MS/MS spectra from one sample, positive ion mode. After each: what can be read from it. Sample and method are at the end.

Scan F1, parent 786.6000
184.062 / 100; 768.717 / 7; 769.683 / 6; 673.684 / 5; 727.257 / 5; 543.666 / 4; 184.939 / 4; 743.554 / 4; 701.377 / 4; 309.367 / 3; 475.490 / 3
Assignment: Best ion formula, uncertain: C44H85NO8P+. Some main peaks are unassigned, so the spectrum may be mixed. tR 5047 s.

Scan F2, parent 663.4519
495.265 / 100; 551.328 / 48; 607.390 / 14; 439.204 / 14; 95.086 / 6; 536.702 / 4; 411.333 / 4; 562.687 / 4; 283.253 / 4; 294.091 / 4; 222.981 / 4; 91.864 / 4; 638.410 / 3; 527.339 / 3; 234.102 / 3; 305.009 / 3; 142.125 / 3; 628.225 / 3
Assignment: Likely Tris(2,4-di-tert-butylphenyl)phosphate, CC(C)(C)c1ccc(OP(=O)(Oc2ccc(C(C)(C)C)cc2C(C)(C)C)Oc2ccc(C(C)(C)C)cc2C(C)(C)C)c(C(C)(C)C)c1 or a close isomer (C42H63O4P, [M+H]+). Likely class: Organic phosphoric acids and derivatives. tR 5048 s.
Assigned peaks: 95.086 = C7H11+; 439.204 = C26H32O4P+; 495.265 = C30H40O4P+; 551.328 = C34H48O4P+; 607.390 = C38H56O4P+
Candidates for C42H63O4P [M+H]+, with the chance of each: Tris(2,4-di-tert-butylphenyl)phosphate, CC(C)(C)c1ccc(OP(=O)(Oc2ccc(C(C)(C)C)cc2C(C)(C)C)Oc2ccc(C(C)(C)C)cc2C(C)(C)C)c(C(C)(C)C)c1 (42%); tris(3,5-ditert-butylphenyl) phosphate, CC(C)(C)c1cc(OP(=O)(Oc2cc(C(C)(C)C)cc(C(C)(C)C)c2)Oc2cc(C(C)(C)C)cc(C(C)(C)C)c2)cc(C(C)(C)C)c1 (4%); none of these (54%)

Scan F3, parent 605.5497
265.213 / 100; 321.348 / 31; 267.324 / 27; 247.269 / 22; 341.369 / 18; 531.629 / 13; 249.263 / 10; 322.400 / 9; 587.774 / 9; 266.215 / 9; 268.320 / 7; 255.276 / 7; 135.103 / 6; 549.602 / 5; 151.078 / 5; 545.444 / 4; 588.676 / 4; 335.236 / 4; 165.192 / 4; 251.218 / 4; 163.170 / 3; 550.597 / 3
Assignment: Best ion formula, uncertain: C39H73O4+. Some main peaks are unassigned, so the spectrum may be mixed. tR 5053 s.

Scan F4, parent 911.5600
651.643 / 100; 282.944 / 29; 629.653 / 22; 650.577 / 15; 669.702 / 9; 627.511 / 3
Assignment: Tentatively the lipid PI 38:3 (C47H85O13P, [M+Na]+). A better scan would help confirm this. tR 5064 s.

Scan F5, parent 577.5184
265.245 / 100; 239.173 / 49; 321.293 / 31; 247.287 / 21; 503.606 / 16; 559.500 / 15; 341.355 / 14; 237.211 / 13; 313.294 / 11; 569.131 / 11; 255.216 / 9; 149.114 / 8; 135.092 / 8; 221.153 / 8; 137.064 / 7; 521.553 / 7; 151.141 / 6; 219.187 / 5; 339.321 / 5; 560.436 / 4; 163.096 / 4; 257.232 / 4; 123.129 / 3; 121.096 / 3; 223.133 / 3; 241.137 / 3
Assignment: Ion formula C37H69O4+; adduct and structure open. A better scan would help confirm this. Some main peaks are unassigned, so the spectrum may be mixed. tR 5075 s.

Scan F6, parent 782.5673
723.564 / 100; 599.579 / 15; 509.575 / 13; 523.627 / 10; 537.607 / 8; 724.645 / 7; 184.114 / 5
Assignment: Best ion formula, uncertain: C44H81NO8P+. tR 5086 s.

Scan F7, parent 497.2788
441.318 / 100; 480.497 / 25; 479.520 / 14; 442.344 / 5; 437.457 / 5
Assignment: Ion formula C28H43NaO4P+; adduct and structure open. Another ion of the same compound would help confirm this. Some main peaks are unassigned, so the spectrum may be mixed. tR 5090 s.

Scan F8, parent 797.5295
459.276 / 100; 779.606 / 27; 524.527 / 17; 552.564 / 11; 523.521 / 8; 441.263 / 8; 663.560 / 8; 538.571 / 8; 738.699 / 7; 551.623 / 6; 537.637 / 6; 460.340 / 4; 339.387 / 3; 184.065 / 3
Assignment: Best ion formula, uncertain: C42H79NaO10P+. A better scan would help confirm this. tR 5092 s.

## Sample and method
Source: Homo sapiens
Instrument: LTQ Orbitrap Velos
Preparation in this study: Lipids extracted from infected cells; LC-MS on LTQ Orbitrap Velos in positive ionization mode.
Material: cells
Time: 12 h post-infection
Treatment: mock infection
Strain: 2B4
Method: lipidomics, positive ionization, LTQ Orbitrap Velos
Dose: MOI 5
Study: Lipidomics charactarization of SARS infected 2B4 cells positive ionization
